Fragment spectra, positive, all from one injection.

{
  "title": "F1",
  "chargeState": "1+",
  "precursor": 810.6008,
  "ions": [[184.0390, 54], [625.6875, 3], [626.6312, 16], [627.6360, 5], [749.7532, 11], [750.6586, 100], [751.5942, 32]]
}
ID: Tentative composition C46H85NO8P+. Some main peaks are unassigned, so the spectrum may be mixed. Elutes at 56.2 min.

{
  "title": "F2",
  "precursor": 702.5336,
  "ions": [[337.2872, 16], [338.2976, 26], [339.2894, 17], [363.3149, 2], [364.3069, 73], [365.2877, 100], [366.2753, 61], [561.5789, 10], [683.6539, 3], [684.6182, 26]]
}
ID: Tentative composition C39H75NO7P+. What was isolated is the M+2 isotope of that ion. Elutes at 55.8 min.

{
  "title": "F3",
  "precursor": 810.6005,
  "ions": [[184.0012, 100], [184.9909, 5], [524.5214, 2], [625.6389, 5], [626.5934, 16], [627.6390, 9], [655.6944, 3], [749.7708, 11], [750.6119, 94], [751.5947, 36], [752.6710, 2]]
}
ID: Tentatively the lipid PC 38:4 (C46H84NO8P, [M+H]+). Elutes at 57.3 min.

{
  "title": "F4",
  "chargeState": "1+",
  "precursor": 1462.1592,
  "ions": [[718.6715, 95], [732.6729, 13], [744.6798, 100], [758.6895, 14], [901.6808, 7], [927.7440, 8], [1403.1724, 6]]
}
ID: Tentative composition C80H164N2NaO14P2+. This ion alone may not settle the call. Some main peaks are unassigned, so the spectrum may be mixed. Elutes at 57.4 min.

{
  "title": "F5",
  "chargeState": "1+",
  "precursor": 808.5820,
  "ions": [[146.9822, 100, "C2H5NaO4P+"], [184.0739, 24], [265.2531, 6, "C18H33O+"], [467.2547, 9, "C23H41NaO6P+"], [504.3464, 3], [603.5361, 50, "C39H71O4+"], [625.5179, 84], [749.5110, 18, "C41H75NaO8P+ (loss of C3H9N)"], [808.5849, 6, "precursor"]]
}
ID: Tentatively the lipid PC 36:2 (C44H84NO8P, [M+Na]+). This scan alone may not settle the call. Elutes at 56.1 min.

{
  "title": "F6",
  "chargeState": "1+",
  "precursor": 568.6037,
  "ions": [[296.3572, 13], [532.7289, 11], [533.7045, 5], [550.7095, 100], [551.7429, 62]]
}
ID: Tentative composition C37H78NO2+. Elutes at 57.3 min.

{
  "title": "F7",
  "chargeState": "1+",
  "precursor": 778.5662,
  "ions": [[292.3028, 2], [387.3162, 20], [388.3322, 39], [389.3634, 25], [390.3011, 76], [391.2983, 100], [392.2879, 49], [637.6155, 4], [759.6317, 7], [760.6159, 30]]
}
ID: Tentative composition C45H79NO7P+. What was isolated is the M+2 isotope of that ion. Elutes at 56.0 min.

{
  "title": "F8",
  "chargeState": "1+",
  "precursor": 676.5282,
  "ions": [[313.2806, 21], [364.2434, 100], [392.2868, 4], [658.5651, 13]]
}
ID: Tentative composition C37H75NO7P+. This scan alone may not settle the call. Elutes at 57.5 min.

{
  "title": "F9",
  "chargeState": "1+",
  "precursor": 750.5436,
  "ions": [[266.2846, 2], [359.2800, 26], [364.2950, 56], [387.3034, 22, "C22H44O3P+"], [390.3067, 6], [392.3051, 100], [609.5670, 5], [732.5708, 21]]
}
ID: Ion formula C43H77NO7P+; adduct and structure open. Likely class: Glycerophospholipids. This scan alone may not settle the call. Elutes at 56.7 min.

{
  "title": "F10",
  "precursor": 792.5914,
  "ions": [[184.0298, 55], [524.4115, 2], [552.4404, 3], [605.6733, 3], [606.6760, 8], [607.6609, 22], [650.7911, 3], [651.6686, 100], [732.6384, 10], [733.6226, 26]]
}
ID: Tentative composition C46H83NO7P+. This scan alone may not settle the call. Some main peaks are unassigned, so the spectrum may be mixed. Elutes at 56.0 min.

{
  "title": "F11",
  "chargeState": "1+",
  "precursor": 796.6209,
  "ions": [[183.9926, 100, "C7H5O4P+•"], [184.9697, 7], [613.5811, 6], [627.6075, 2], [653.6339, 2], [654.6260, 10], [655.6182, 23, "C41H84O3P+ (loss of C5H3NO4)"], [737.5488, 30, "C43H78O7P+ (loss of C3H9N)"]]
}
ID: Tentative composition C46H87NO7P+. This scan alone may not settle the call. Elutes at 56.8 min.

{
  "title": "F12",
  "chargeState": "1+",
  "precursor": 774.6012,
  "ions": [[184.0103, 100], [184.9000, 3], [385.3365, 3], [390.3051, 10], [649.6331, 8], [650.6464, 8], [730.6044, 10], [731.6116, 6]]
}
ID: Tentative composition C43H85NO8P+. This scan alone may not settle the call. Elutes at 56.5 min.

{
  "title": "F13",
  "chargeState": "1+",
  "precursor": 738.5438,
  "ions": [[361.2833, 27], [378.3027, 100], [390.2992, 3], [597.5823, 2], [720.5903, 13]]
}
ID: Ion formula C42H77NO7P+; adduct and structure open. This scan alone may not settle the call. Elutes at 56.4 min.

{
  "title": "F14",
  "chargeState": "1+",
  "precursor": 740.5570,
  "ions": [[93.0698, 5, "C7H9+"], [95.0855, 12, "C7H11+"], [97.0648, 7, "C6H9O+"], [97.1011, 5, "C7H13+"], [107.0856, 4, "C8H11+"], [109.1013, 8, "C8H13+"], [121.1014, 8, "C9H13+"], [123.1172, 4], [135.1171, 7, "C10H15+"], [146.9821, 100, "C2H5NaO4P+"], [149.1326, 2], [279.2687, 39, "C19H35O+"], [363.2910, 4], [535.5087, 6], [557.4915, 3], [681.4839, 12, "C37H71NaO7P+ (loss of C3H9N)"]]
}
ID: Ion C40H80NNaO7P+, likely [M+Na]+ of C40H80NO7P; structure open. Likely class: Glycerophospholipids. Elutes at 57.4 min.

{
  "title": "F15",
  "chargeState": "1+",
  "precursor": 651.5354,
  "ions": [[141.0302, 6], [142.9744, 6], [144.9809, 8], [155.0142, 8], [156.9653, 9], [159.0751, 9], [169.0714, 12], [171.0370, 11], [173.0262, 9], [181.0124, 7], [183.0610, 9], [185.0615, 12], [187.0827, 5], [197.0640, 9], [199.0525, 8], [201.0937, 11], [209.0521, 7], [211.1112, 8, "C15H15O+"], [213.1354, 7], [223.1556, 8], [225.0838, 6], [239.1296, 6], [253.1553, 6], [267.1967, 11, "C16H27O3+"], [293.2461, 7], [325.2941, 6], [341.2858, 100, "C24H37O+"], [367.2719, 10]]
}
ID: Ion C43H71O4+, likely [M+H-H2O]+ of C43H72O5; structure open. Likely class: Glycerolipids. This scan alone may not settle the call. Elutes at 56.3 min.

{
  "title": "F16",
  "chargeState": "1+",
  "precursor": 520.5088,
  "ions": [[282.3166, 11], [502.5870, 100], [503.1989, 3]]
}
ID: Reads as inorganic or metal-containing ion. Elutes at 55.9 min.

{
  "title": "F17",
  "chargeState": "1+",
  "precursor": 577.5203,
  "ions": [[121.0306, 3], [123.0570, 5], [135.0445, 9, "C8H7O2+"], [137.0986, 6], [139.1733, 2], [149.0952, 6], [151.1053, 5], [163.1859, 4], [165.1767, 7], [177.1662, 2], [221.2157, 6], [237.2530, 2], [239.2069, 44], [247.2310, 21], [265.2531, 100, "C18H33O+"], [266.1543, 3], [321.3363, 23], [521.6052, 4], [559.6976, 5]]
}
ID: Tentative composition C37H69O4+. Elutes at 56.0 min.

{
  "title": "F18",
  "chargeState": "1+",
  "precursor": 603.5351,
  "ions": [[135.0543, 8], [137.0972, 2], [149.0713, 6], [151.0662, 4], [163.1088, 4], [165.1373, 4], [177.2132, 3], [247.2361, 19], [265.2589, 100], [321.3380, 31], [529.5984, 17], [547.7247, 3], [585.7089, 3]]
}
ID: Ion formula C39H71O4+; adduct and structure open. This scan alone may not settle the call. Some main peaks are unassigned, so the spectrum may be mixed. Elutes at 56.4 min.

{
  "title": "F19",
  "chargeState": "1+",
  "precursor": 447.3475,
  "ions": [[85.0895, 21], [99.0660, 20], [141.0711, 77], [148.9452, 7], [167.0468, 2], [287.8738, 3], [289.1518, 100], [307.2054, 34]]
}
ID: Tentative composition C28H47O4+. This scan alone may not settle the call. Some main peaks are unassigned, so the spectrum may be mixed. Elutes at 56.8 min.

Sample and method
Organism: Homo sapiens
Mass spectrometer: LTQ Orbitrap Velos
Sample: treatment: icMERS-CoV infection; material: Calu-3 2B4 cells; time: 0 hours; method: lipidomics, positive mode
Project: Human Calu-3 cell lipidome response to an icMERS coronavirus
